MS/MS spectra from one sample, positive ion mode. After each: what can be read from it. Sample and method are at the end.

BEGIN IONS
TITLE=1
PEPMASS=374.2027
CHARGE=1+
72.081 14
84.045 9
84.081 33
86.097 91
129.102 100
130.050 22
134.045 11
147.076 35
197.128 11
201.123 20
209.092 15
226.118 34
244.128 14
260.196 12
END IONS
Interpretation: Tentative composition C15H28N5O6+. Estimated probability 0.70. RT 25 s.
Peak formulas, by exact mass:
  m/z 72.081 C4H10N+
  m/z 84.045 C4H6NO+
  m/z 84.081 C5H10N+
  m/z 86.097 C5H12N+
  m/z 129.102 C6H13N2O+
  m/z 130.050 C5H8NO3+
  m/z 134.045 C4H8NO4+
  m/z 147.076 C5H11N2O3+
  m/z 197.128 C10H17N2O2+ (loss of C5H11N3O4)
  m/z 201.123 C9H17N2O3+ (loss of C6H11N3O3)
  m/z 209.092 C10H13N2O3+ (loss of C5H15N3O3)
  m/z 226.118 C10H16N3O3+ (loss of C5H12N2O3)
  m/z 244.128 C10H18N3O4+ (loss of C5H10N2O2)

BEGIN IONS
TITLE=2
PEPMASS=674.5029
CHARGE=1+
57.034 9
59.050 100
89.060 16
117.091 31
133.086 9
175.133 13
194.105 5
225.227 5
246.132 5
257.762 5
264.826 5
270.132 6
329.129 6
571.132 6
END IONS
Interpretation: [M+NH4]+ of C33H68O12, probably PPG (11), CC(O)COC(C)COC(C)COC(C)COC(C)COC(C)COC(C)COC(C)COC(C)COC(C)COC(C)CO. Likely class: Organooxygen compounds. Estimated probability 0.89. RT 282 s.
Structure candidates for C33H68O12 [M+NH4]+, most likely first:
  PPG (11), CC(O)COC(C)COC(C)COC(C)COC(C)COC(C)COC(C)COC(C)COC(C)COC(C)COC(C)CO: 0.89
  none of these: 0.11
Peak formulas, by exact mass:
  m/z 57.034 C3H5O+
  m/z 59.050 C3H7O+
  m/z 89.060 C4H9O2+ (piece *COC(C)CO)
  m/z 117.091 C6H13O2+
  m/z 133.086 C6H13O3+
  m/z 175.133 C9H19O3+

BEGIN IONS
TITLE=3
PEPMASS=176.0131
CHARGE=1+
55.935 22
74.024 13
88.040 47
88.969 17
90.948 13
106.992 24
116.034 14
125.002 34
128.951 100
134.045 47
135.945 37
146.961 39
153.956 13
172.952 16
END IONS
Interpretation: Likely inorganic or metal-containing ion. Estimated probability 0.80. RT 97 s.

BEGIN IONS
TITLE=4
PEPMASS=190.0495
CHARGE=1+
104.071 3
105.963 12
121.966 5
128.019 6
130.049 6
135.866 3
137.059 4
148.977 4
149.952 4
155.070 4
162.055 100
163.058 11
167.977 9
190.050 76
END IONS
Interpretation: [M+H]+ of C10H7NO3, probably Kynurenic acid, O=C(O)c1cc(=O)c2ccccc2[nH]1. This scan alone may not settle the call. Estimated probability 0.76. RT 90 s.
Structure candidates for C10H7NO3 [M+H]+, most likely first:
  Kynurenic acid, O=C(O)c1cc(=O)c2ccccc2[nH]1: 0.76
  none of these: 0.24
Peak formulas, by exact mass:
  m/z 162.055 C9H8NO2+ (loss of CO)
  m/z 190.050 precursor

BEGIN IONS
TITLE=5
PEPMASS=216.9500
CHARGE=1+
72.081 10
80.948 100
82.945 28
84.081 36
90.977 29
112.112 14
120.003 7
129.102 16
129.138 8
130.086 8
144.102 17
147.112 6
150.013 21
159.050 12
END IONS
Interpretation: No confident match or formula. RT 13 s.

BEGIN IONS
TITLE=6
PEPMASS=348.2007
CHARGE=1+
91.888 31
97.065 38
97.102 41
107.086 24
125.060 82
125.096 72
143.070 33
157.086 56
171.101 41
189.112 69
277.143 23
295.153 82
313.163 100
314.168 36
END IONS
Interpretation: Composition C16H30NO7+; not identified further. Estimated probability 0.99. RT 208 s.
Peak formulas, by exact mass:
  m/z 97.065 C6H9O+
  m/z 97.102 C7H13+
  m/z 107.086 C8H11+
  m/z 125.060 C7H9O2+
  m/z 125.096 C8H13O+
  m/z 143.070 C7H11O3+
  m/z 157.086 C8H13O3+ (loss of C8H17NO4)
  m/z 171.101 C9H15O3+ (loss of C7H15NO4)
  m/z 189.112 C9H17O4+ (loss of C7H13NO3)
  m/z 277.143 C16H21O4+ (loss of H9NO3)

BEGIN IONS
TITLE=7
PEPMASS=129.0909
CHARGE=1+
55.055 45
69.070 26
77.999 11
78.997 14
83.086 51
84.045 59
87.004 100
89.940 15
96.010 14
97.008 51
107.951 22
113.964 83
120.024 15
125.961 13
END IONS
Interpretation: Ion C7H13O2+, likely [M+H]+ of C7H12O2; structure open. Much of the strong signal is not assigned to this ion. RT 126 s.

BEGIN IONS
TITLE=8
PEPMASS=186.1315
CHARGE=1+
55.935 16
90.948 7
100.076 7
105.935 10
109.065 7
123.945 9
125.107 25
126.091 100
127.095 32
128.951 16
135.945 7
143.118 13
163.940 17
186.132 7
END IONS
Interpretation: Ion C9H17N2O2+, likely [M+H]+ of C9H16N2O2; structure open. What was isolated is the M+1 isotope of that ion. Estimated probability 0.84. RT 45 s.

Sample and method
Sample origin: Homo sapiens
Mass spectrometer: Q Exactive
Study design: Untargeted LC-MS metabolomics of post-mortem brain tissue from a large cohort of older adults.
Sample: material: brain tissue
Data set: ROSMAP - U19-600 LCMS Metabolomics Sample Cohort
